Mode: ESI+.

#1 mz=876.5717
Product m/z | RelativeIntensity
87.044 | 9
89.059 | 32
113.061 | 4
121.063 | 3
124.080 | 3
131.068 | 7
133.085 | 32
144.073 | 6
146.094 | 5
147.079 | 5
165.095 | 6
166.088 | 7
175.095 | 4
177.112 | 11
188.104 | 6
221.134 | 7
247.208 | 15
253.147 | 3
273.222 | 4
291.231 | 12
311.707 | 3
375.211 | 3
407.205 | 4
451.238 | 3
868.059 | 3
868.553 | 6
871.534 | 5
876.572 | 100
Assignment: Small ions: 133.085 C6H13O3+, 89.059 C4H9O2+, 87.044 C4H7O2+. Formula: undetermined. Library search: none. Retention 6.1 min.

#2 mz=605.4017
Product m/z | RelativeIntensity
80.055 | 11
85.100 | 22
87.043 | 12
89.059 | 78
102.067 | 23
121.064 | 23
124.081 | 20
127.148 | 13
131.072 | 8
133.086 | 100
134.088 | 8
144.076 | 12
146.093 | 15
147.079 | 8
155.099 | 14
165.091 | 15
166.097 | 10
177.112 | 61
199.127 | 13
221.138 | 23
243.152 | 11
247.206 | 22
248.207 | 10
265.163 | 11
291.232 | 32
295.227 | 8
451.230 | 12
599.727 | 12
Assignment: Small ions: 166.097 C8H12N3O+, 144.076 C5H10N3O2+, 133.086 C6H13O3+, 127.148 C9H19+, 89.059 C4H9O2+. Formula: undetermined. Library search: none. Retention 6.1 min.

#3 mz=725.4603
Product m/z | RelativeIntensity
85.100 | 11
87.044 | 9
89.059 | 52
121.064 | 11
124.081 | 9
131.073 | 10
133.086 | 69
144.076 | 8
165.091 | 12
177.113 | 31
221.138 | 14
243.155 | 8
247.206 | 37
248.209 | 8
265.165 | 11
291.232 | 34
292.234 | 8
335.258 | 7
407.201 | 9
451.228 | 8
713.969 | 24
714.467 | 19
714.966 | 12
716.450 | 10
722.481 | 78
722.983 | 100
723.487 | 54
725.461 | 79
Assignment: Small ions: 165.091 C10H13O2+, 144.076 C5H10N3O2+, 133.086 C6H13O3+, 89.059 C4H9O2+, 87.044 C4H7O2+. Formula: undetermined. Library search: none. Retention 6.2 min.

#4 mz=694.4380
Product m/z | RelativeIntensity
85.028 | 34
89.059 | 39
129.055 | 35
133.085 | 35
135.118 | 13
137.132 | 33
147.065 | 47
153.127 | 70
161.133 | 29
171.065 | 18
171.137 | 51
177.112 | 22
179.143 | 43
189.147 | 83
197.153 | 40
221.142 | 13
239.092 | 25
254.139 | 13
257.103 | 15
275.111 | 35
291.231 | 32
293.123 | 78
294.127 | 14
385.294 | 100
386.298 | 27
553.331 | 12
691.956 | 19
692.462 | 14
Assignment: [M+NH4]+ of C34H60O13; a weak lead is CCCCCCC=CCC(CC(=O)O)OC(=O)CC(CCCCCCC)OC1OC(C)C(O)C(O)C1OC1OC(C)C(O)C(O)C1O or something close to it. Likely class: Fatty Acyls. (p = 0.52). Retention 6.3 min.
Chance of each structure for C34H60O13 [M+NH4]+: 40% CCCCCCC=CCC(CC(=O)O)OC(=O)CC(CCCCCCC)OC1OC(C)C(O)C(O)C1OC1OC(C)C(O)C(O)C1O | 14% CCCCCC=CCCC(CC(=O)OC(CCCCCCC)CC(=O)O)OC1OC(C)C(O)C(O)C1OC1OC(C)C(O)C(O)C1O | 46% not listed
Assigned peaks: 85.028 = C4H5O2+ | 89.059 = C4H9O2+ | 129.055 = C6H9O3+ | 133.085 = C6H13O3+ | 137.132 = C10H17+ | 147.065 = C6H11O4+ | 153.127 = C10H17O+ | 161.133 = C12H17+ | 171.065 = C8H11O4+ | 171.137 = C10H19O2+ | 177.112 = C8H17O4+ | 179.143 = C12H19O+ | 197.153 = C12H21O2+ | 239.092 = C12H15O5+ | 257.103 = C15H15NO3+• | 275.111 = C12H19O7+ | 291.231 = C19H31O2+ | 293.123 = C12H21O8+ | 385.294 = C22H41O5+

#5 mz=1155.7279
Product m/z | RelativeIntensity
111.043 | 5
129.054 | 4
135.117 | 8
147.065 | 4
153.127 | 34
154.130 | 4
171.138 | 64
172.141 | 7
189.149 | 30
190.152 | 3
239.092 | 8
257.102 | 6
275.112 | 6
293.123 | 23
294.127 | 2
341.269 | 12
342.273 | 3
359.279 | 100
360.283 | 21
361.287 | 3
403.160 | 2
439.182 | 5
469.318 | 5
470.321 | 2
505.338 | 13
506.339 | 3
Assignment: Small ions: 171.138 C10H19O2+, 153.127 C10H17O+, 135.117 C10H15+. Formula: undetermined. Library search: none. Retention 6.3 min.

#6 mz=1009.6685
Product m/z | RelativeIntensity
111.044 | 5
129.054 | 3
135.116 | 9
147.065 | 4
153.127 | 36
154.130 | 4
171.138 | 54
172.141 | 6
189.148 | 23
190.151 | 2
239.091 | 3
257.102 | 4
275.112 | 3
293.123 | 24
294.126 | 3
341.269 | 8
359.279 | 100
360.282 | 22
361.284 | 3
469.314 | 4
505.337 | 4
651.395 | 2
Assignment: Tentative composition C52H97O18+. (p = 0.71). Retention 6.3 min.
Chance of each structure for C26H48O9 [2M+H]+: 30% Rha-C10-C10, CCCCCCCC(CC(=O)O)OC(=O)CC(CCCCCCC)OC1OC(C)C(O)C(O)C1O | 70% not listed
Assigned peaks: 111.044 = C6H7O2+ | 135.116 = C10H15+ | 147.065 = C6H11O4+ | 153.127 = C10H17O+ | 171.138 = C10H19O2+ | 189.148 = C10H21O3+ | 293.123 = C12H21O8+ | 341.269 = C20H37O4+ | 359.279 = C20H39O5+ | 469.314 = C26H45O7+

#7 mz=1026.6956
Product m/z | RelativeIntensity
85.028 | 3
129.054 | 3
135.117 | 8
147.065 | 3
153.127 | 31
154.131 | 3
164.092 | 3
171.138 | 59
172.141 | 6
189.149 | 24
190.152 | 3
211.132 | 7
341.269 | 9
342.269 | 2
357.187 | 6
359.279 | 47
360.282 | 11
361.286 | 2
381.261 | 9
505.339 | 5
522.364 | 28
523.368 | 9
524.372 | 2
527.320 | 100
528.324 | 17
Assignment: Ion formula C52H100NO18+; adduct and structure open. Likely class: Fatty Acyls. This ion alone may not settle the call. (p = 0.96). Retention 6.3 min.
Assigned peaks: 135.117 = C10H15+ | 153.127 = C10H17O+ | 171.138 = C10H19O2+ | 189.149 = C10H21O3+ | 211.132 = C12H19O3+ | 341.269 = C20H37O4+ | 359.279 = C20H39O5+ | 381.261 = C22H37O5+

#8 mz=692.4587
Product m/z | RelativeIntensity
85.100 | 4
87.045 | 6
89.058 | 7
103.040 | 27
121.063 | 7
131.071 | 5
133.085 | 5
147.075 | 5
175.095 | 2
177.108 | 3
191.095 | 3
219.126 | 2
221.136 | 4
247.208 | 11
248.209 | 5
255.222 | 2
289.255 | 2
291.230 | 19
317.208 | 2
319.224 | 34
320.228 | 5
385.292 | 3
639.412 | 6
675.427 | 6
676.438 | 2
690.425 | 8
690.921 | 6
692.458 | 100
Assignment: Tentative composition C35H66NO12+. This scan alone may not settle the call. Retention 6.4 min.

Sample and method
Organism: Homo sapiens
Acquired on: maXis
Study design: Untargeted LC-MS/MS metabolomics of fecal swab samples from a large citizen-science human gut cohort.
Material: feces
Extract: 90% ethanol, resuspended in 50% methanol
Title: AmericanGut3K dataset
Accession: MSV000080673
